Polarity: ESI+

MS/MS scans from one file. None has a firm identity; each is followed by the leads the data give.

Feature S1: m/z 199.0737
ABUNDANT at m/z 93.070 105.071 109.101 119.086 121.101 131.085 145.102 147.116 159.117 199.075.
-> By mass alone: 131.085 C10H11+, 121.101 C9H13+, 119.086 C9H11+, 105.071 C8H9+, 93.070 C7H9+.

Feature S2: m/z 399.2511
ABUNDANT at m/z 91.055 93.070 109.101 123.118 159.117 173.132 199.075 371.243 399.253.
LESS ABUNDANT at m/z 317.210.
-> Best ion formula, uncertain: C23H36NaO4+. (p = 0.61).
Peak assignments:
- 399.253 = C23H36NaO4+ precursor
- 317.210 = C18H30NaO3+
- 199.075 = C13H11O2+
- 159.117 = C12H15+
- 123.118 = C9H15+
- 109.101 = C8H13+
- 93.070 = C7H9+
- 91.055 = C7H7+

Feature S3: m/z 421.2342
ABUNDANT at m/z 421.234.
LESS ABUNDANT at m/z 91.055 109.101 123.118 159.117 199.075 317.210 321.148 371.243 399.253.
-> By mass alone: 159.117 C12H15+, 123.118 C9H15+, 109.101 C8H13+, 91.055 C7H7+. Often a marker: 91.055 (benzyl or tropylium); isomers are possible.

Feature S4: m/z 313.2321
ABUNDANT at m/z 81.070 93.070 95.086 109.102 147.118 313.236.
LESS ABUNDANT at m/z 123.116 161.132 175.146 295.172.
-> By mass alone: 109.102 C8H13+, 95.086 C7H11+, 93.070 C7H9+, 81.070 C6H9+. Tentative formulas, best first: C17H33N2OS+ (72% of fragment height).

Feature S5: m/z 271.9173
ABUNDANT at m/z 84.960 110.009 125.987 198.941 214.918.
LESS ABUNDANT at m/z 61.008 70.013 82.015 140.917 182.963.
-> Best ion formula, uncertain: C5HCl2N5NaOS+. (p = 0.68)

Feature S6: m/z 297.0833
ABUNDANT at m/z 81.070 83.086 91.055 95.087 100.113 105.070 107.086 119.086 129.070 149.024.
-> By mass alone: 129.070 C10H9+, 119.086 C9H11+, 107.086 C8H11+, 105.070 C8H9+, 95.087 C7H11+, 91.055 C7H7+, 83.086 C6H11+, 81.070 C6H9+. Often a marker: 91.055 (benzyl or tropylium); isomers are possible.

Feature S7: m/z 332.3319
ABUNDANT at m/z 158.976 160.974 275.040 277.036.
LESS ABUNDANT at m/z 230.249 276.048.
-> Best ion formula, uncertain: C23H42N+. Some main peaks are unassigned, so the spectrum may be mixed.

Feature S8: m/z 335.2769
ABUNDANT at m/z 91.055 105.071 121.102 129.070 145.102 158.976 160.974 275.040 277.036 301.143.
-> By mass alone: 129.070 C10H9+, 121.102 C9H13+, 105.071 C8H9+, 91.055 C7H7+. Often a marker: 91.055 (benzyl or tropylium); isomers are possible.

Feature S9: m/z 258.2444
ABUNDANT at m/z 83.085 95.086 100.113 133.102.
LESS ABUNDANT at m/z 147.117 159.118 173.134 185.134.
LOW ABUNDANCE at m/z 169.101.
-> Best ion formula, uncertain: C15H32NO2+. (p = 0.71).
Peak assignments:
- 133.102 = C10H13+
- 100.113 = C6H14N+
- 95.086 = C7H11+
- 83.085 = C6H11+

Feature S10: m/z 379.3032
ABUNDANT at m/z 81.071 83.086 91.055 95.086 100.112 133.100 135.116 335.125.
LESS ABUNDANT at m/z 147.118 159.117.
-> By mass alone: 159.117 C12H15+, 147.118 C11H15+, 100.112 C6H14N+, 95.086 C7H11+, 91.055 C7H7+, 83.086 C6H11+, 81.071 C6H9+. Often a marker: 91.055 (benzyl or tropylium); isomers are possible.

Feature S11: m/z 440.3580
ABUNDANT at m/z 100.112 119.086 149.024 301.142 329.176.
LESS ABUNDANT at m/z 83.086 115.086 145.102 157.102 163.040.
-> By mass alone: 157.102 C12H13+, 145.102 C11H13+, 119.086 C9H11+, 115.086 C5H11N2O+, 100.112 C6H14N+, 83.086 C6H11+.

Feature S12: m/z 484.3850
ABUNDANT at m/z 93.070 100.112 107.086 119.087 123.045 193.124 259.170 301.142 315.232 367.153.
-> By mass alone: 123.045 C7H7O2+, 119.087 C9H11+, 107.086 C8H11+, 100.112 C6H14N+, 93.070 C7H9+.

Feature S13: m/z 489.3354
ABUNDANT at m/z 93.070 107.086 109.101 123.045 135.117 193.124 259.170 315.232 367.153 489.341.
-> By mass alone: 135.117 C10H15+, 123.045 C7H7O2+, 109.101 C8H13+, 107.086 C8H11+, 93.070 C7H9+.

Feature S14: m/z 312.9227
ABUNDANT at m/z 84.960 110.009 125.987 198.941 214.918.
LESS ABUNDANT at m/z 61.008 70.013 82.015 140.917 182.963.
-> Reads as inorganic or metal-containing ion. (p = 0.65)

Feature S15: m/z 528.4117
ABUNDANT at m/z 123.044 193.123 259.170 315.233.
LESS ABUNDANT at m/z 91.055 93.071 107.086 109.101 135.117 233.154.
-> By mass alone: 135.117 C10H15+, 109.101 C8H13+, 107.086 C8H11+, 93.071 C7H9+, 91.055 C7H7+.
